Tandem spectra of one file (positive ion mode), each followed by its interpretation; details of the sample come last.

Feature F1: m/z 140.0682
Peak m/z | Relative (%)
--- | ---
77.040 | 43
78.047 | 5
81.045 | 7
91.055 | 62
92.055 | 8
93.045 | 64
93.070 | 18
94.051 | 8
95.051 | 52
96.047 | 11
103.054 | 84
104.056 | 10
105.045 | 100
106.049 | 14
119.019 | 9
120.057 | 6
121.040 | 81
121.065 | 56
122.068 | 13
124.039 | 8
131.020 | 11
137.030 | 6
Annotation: Tentative composition C7H10NO2+. Much of the strong signal is not assigned to this ion. Retention time: 16 s.

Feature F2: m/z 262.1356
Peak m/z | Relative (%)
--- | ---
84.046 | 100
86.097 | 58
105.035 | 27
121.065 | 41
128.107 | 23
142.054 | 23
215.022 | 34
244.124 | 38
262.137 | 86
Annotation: Losses from the precursor: H2O to 244.124. Fragments with one fitting formula: 84.046 C4H6NO+. Often a marker: 84.046 (glutamate or glutamine fragment); isomers are possible. Formula: undetermined. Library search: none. Retention time: 66 s.

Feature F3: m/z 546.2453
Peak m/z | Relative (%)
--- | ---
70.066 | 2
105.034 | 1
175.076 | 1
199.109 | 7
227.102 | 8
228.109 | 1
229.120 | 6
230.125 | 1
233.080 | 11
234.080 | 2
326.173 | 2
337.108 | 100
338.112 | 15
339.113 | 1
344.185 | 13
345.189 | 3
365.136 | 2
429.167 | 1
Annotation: Formula candidates: C25H41NO10P+, score 0.11. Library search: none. Retention time: 83 s.

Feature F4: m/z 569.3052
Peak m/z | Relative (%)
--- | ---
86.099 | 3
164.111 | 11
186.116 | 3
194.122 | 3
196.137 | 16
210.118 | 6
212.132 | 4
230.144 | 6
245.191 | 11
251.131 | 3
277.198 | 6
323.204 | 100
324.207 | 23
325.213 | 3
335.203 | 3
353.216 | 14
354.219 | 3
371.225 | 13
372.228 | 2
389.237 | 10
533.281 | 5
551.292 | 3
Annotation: Losses from the precursor: C6H12O6 to 389.237. Formula candidates: C32H45N2O5S+, score 0.32. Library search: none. Retention time: 140 s.

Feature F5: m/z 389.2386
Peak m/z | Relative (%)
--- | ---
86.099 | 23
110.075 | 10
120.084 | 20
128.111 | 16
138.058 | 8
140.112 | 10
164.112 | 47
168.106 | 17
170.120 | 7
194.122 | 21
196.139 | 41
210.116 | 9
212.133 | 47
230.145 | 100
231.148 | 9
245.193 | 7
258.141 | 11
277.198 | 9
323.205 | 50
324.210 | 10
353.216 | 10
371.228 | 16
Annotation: Losses from the precursor: H2O to 371.228, 2 H2O to 353.216. Formula candidates: C23H31F2N2O+, score 0.16. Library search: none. Retention time: 145 s.

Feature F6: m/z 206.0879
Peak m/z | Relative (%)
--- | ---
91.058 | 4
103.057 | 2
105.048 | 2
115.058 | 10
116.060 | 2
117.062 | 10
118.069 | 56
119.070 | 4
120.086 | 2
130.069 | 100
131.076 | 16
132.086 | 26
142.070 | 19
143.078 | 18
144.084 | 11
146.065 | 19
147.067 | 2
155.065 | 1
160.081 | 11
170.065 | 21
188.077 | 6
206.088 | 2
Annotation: Losses from the precursor: 2 H2O to 170.065, CH2O2 to 160.081. Formula: undetermined. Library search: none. Retention time: 183 s.

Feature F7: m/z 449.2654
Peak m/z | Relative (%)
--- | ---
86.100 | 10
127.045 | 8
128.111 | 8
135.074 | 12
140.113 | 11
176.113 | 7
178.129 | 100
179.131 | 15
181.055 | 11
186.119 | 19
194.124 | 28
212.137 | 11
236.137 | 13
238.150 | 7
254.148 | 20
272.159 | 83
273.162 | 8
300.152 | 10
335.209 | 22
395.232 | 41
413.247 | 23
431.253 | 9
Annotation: Losses from the precursor: 2 H2O to 413.247, 3 H2O to 395.232. Formula: undetermined. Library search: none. Retention time: 188 s.

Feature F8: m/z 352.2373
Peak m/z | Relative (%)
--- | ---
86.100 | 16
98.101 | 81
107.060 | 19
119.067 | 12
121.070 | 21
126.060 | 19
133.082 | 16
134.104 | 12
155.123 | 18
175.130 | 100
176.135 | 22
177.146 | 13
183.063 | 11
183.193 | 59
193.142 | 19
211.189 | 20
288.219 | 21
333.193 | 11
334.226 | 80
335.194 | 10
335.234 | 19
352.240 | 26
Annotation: Losses from the precursor: H2O to 334.226, CH2O2 + H2O to 288.219. Formula: undetermined. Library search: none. Retention time: 216 s.

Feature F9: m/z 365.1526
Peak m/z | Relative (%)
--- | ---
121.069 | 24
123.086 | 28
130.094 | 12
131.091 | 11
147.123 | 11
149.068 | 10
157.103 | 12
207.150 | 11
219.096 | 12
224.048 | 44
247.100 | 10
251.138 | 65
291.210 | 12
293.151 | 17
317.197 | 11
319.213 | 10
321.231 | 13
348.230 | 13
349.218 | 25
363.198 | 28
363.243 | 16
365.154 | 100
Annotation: Losses from the precursor: C6H10O4 to 219.096. Fragments with one fitting formula: 147.123 C5H15N4O+. Formula: undetermined. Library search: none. Retention time: 229 s.

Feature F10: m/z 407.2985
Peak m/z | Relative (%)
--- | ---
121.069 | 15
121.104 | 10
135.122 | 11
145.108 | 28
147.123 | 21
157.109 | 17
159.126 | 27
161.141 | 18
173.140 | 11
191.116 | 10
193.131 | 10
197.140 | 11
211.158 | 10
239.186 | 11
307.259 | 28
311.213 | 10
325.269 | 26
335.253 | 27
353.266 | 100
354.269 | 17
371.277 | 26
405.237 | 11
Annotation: Losses from the precursor: 2 H2O to 371.277, 3 H2O to 353.266. Fragments with one fitting formula: 161.141 C6H17N4O+, 147.123 C5H15N4O+. Formula: undetermined. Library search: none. Retention time: 255 s.

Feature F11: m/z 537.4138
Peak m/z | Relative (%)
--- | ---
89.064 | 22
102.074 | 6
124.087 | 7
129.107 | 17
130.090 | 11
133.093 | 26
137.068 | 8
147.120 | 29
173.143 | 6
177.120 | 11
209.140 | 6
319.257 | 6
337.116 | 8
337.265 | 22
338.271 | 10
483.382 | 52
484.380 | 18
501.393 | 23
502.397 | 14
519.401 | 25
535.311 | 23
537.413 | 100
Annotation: Tentative composition C32H57O6+. Retention time: 261 s.

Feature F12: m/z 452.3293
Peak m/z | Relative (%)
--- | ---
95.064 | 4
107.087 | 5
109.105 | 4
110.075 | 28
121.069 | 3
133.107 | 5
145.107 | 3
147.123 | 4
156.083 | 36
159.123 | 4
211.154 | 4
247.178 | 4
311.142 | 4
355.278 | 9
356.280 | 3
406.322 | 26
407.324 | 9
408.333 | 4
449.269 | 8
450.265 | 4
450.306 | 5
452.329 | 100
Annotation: Tentative composition C28H42N3O2+. Retention time: 267 s.

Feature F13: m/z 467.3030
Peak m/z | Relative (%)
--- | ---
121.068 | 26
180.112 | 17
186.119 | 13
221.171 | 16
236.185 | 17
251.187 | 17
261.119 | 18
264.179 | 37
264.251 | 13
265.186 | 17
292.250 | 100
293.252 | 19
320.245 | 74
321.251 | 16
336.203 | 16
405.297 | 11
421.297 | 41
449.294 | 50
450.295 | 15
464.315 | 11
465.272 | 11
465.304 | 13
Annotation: Losses from the precursor: H2O to 449.294, CH2O2 to 421.297. Formula: undetermined. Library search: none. Retention time: 272 s.

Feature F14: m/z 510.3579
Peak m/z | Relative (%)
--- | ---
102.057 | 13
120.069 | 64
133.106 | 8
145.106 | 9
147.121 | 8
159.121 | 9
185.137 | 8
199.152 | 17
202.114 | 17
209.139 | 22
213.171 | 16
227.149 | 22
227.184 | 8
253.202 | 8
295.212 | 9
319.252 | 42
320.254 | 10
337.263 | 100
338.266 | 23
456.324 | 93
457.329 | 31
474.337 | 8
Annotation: Losses from the precursor: 3 H2O to 456.324. Formula: undetermined. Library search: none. Retention time: 285 s.

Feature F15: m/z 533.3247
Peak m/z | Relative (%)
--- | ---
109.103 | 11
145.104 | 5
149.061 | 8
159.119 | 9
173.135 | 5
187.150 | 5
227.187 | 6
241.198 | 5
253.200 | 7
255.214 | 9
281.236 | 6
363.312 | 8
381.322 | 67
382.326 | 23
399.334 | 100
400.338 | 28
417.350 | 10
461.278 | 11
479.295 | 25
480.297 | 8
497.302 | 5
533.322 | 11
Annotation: Losses from the precursor: 3 H2O to 479.295. Fragments with one fitting formula: 109.103 C8H13+. Formula candidates: C26H49N2O7S+, score 0.09. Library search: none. Retention time: 301 s.

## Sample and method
Source: Homo sapiens
MS platform: maXis
Preparation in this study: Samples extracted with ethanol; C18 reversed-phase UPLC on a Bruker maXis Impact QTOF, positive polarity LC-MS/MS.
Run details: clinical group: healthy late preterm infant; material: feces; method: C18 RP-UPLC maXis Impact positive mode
